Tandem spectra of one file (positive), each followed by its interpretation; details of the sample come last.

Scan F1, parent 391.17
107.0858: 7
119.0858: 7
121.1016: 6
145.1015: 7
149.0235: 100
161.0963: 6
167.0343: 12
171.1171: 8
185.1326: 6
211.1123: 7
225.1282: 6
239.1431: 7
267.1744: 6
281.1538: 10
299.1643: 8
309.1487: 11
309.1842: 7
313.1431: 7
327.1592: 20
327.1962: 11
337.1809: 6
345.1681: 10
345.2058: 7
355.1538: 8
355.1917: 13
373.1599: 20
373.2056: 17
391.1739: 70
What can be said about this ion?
Probably not a sample metabolite as such: calcium adduct ion, CaC16H33NO5S+. (p = 0.53). RT 7.1 min.

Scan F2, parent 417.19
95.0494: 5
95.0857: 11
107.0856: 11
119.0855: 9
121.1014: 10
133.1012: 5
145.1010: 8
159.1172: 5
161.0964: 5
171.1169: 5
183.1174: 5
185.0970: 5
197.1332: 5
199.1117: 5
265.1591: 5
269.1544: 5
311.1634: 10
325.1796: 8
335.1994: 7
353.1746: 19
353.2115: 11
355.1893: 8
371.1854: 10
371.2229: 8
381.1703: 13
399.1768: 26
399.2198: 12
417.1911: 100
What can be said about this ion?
Low-mass fragments fit 171.1169 C13H15+, 159.1172 C12H15+, 145.1010 C11H13+, 133.1012 C10H13+, 121.1014 C9H13+, 119.0855 C9H11+, 107.0856 C8H11+, 95.0857 C7H11+, 95.0494 C6H7O+. RT 7.1 min.

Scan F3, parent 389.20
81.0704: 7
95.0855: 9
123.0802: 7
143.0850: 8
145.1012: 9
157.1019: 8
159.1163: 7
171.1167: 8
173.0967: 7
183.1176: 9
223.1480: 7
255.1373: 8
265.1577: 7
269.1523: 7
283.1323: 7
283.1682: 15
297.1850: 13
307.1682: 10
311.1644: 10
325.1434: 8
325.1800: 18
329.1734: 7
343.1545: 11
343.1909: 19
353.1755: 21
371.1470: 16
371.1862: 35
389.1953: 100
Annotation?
Likely metal adduct ion. (p = 0.61). RT 7.1 min.

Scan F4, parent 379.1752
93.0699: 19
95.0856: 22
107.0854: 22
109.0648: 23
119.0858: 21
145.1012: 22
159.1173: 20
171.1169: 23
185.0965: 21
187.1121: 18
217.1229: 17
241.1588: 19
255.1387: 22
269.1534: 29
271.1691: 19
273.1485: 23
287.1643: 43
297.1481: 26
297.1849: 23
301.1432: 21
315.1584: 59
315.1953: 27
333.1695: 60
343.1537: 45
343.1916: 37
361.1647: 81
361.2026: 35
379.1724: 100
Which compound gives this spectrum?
Low-mass fragments fit 171.1169 C13H15+, 159.1173 C12H15+, 145.1012 C11H13+, 119.0858 C9H11+, 109.0648 C7H9O+, 107.0854 C8H11+, 95.0856 C7H11+, 93.0699 C7H9+. RT 7.1 min.

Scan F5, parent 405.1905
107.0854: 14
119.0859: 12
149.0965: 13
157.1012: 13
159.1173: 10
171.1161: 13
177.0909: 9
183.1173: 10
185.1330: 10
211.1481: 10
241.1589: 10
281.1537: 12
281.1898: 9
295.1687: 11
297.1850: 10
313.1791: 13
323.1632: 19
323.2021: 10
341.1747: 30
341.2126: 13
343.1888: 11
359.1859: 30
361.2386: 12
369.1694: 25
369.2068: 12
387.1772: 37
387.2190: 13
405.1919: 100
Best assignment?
Low-mass fragments fit 159.1173 C12H15+, 157.1012 C12H13+, 149.0965 C10H13O+, 119.0859 C9H11+, 107.0854 C8H11+. RT 7.1 min.

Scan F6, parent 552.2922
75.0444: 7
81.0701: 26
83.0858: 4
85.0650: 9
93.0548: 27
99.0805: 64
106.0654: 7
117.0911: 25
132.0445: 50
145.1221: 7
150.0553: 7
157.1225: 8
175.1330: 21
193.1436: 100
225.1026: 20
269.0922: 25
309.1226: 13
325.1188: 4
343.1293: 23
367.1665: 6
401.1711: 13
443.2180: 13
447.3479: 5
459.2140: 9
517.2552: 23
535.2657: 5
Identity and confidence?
Low-mass fragments fit 157.1225 C9H17O2+, 145.1221 C8H17O2+, 117.0911 C6H13O2+, 106.0654 C7H8N+, 99.0805 C6H11O+, 93.0548 C3H9O3+, 85.0650 C5H9O+, 81.0701 C6H9+, 75.0444 C3H7O2+. RT 7.1 min.

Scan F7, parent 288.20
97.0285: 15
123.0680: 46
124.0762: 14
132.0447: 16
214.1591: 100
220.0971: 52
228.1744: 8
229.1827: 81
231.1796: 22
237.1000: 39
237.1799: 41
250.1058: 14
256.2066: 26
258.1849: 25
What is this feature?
No annotation. RT 7.1 min.

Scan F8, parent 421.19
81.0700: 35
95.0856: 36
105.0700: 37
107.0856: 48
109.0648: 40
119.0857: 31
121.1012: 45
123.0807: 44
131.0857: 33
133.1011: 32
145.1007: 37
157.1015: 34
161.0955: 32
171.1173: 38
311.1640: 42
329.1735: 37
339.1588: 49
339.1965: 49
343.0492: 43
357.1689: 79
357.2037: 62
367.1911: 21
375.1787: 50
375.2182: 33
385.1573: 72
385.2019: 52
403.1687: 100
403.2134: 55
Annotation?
Low-mass fragments fit 171.1173 C13H15+, 157.1015 C12H13+, 133.1011 C10H13+, 131.0857 C10H11+, 123.0807 C8H11O+, 121.1012 C9H13+, 119.0857 C9H11+, 109.0648 C7H9O+, 107.0856 C8H11+, 105.0700 C8H9+, 95.0856 C7H11+, 81.0700 C6H9+. RT 7.1 min.

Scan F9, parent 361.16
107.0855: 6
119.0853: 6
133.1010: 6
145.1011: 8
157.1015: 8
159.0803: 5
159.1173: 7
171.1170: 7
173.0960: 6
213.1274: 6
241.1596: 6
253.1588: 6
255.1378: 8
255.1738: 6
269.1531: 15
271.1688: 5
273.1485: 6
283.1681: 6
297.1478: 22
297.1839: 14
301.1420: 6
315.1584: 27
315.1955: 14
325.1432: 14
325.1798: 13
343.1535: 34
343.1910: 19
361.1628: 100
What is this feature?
Low-mass fragments fit 173.0960 C12H13O+, 171.1170 C13H15+, 159.1173 C12H15+, 159.0803 C11H11O+, 157.1015 C12H13+, 145.1011 C11H13+, 133.1010 C10H13+, 119.0853 C9H11+, 107.0855 C8H11+. RT 7.2 min.

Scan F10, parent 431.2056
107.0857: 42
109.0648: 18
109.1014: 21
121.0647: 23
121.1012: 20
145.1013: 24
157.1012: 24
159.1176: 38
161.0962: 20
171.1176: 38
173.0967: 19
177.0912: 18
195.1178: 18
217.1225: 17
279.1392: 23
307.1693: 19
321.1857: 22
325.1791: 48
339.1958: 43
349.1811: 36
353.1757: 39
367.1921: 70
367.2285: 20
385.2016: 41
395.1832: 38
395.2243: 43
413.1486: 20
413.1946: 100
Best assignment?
Low-mass fragments fit 157.1012 C12H13+, 145.1013 C11H13+, 121.1012 C9H13+, 121.0647 C8H9O+, 109.1014 C8H13+, 109.0648 C7H9O+, 107.0857 C8H11+. RT 7.3 min.

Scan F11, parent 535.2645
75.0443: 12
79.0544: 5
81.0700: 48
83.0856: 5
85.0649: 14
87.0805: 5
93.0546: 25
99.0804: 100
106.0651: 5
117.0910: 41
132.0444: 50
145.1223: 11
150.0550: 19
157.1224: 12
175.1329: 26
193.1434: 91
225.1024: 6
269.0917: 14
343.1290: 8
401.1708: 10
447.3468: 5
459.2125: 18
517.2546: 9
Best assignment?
Low-mass fragments fit 157.1224 C9H17O2+, 145.1223 C8H17O2+, 117.0910 C6H13O2+, 99.0804 C6H11O+, 93.0546 C3H9O3+, 85.0649 C5H9O+, 81.0700 C6H9+, 79.0544 C6H7+, 75.0443 C3H7O2+. RT 7.3 min.

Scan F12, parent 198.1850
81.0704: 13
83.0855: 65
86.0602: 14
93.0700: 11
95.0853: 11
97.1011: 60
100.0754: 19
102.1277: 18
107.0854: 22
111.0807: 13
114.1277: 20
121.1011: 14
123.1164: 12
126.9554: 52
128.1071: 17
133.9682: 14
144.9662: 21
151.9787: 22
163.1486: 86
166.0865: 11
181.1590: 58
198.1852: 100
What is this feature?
Low-mass fragments fit 128.1071 C7H14NO+, 114.1277 C7H16N+, 111.0807 C7H11O+, 102.1277 C6H16N+, 100.0754 C5H10NO+, 97.1011 C7H13+, 95.0853 C7H11+, 86.0602 C4H8NO+, 83.0855 C6H11+, 81.0704 C6H9+. RT 7.3 min.

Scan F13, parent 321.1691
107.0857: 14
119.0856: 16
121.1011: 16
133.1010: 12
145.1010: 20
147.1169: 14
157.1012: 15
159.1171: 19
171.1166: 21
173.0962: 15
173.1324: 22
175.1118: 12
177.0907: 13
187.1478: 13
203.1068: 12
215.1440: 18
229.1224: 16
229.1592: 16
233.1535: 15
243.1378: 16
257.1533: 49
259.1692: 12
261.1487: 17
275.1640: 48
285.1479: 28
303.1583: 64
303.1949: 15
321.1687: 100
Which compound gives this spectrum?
Low-mass fragments fit 173.1324 C13H17+, 171.1166 C13H15+, 159.1171 C12H15+, 157.1012 C12H13+, 147.1169 C11H15+, 145.1010 C11H13+, 133.1010 C10H13+, 121.1011 C9H13+, 119.0856 C9H11+, 107.0857 C8H11+. RT 7.3 min.

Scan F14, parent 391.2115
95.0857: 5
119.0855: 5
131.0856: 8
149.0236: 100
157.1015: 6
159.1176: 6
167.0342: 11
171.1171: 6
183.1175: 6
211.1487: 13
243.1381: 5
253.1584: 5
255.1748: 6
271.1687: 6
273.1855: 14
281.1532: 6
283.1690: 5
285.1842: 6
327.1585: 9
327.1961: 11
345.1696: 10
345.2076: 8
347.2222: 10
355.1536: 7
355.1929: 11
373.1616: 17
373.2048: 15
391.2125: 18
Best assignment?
Low-mass fragments fit 171.1171 C13H15+, 157.1015 C12H13+, 131.0856 C10H11+. RT 7.4 min.

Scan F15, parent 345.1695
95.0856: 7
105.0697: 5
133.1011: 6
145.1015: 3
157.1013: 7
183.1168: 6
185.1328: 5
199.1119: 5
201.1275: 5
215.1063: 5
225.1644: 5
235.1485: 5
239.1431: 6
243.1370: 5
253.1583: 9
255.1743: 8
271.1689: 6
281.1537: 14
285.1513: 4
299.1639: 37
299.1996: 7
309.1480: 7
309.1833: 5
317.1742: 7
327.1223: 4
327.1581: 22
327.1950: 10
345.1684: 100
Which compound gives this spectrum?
Low-mass fragments fit 157.1013 C12H13+, 145.1015 C11H13+, 133.1011 C10H13+, 105.0697 C8H9+, 95.0856 C7H11+. RT 7.4 min.

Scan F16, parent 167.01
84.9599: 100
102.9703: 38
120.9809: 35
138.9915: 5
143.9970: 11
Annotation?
Probably not a sample metabolite as such: calcium adduct ion, CaC3H8N2O2Na+. (p = 0.86). RT 7.4 min.

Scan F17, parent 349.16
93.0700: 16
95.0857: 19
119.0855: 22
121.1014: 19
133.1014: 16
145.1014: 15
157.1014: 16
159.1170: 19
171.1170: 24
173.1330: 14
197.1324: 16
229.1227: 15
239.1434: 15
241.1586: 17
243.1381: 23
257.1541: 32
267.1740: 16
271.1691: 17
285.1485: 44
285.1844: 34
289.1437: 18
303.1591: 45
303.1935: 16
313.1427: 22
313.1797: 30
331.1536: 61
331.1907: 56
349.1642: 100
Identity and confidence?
Probably not a sample metabolite as such: calcium adduct ion, CaC14H31NO4S+. (p = 0.56). RT 7.4 min.

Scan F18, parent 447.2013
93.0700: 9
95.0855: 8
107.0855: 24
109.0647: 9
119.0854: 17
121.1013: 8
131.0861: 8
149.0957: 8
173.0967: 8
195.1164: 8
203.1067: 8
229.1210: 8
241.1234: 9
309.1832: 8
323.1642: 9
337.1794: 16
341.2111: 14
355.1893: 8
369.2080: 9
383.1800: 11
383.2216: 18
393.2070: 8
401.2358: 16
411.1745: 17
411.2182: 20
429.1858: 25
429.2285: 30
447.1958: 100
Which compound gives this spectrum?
Low-mass fragments fit 131.0861 C10H11+, 121.1013 C9H13+, 119.0854 C9H11+, 109.0647 C7H9O+, 107.0855 C8H11+, 95.0855 C7H11+, 93.0700 C7H9+. RT 7.4 min.

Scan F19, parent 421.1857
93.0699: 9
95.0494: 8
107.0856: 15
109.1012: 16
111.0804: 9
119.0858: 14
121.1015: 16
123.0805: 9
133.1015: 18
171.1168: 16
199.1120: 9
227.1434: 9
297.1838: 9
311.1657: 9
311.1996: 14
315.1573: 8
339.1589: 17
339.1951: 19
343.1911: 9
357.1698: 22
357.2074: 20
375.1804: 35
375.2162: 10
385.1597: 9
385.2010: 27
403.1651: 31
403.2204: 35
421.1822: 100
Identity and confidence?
Low-mass fragments fit 171.1168 C13H15+, 133.1015 C10H13+, 123.0805 C8H11O+, 121.1015 C9H13+, 119.0858 C9H11+, 111.0804 C7H11O+, 109.1012 C8H13+, 107.0856 C8H11+, 95.0494 C6H7O+, 93.0699 C7H9+. RT 7.4 min.

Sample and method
Source given for the study: environmental samples
Instrument: Q Exactive
Study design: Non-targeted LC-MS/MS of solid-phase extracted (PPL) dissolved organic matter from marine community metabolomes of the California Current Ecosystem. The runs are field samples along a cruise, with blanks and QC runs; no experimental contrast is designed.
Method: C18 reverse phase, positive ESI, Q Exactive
Material: seawater dissolved organic matter
Extract: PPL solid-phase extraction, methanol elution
Latitude and longitude as deposited: 34.85 N, 121.46 W
Title: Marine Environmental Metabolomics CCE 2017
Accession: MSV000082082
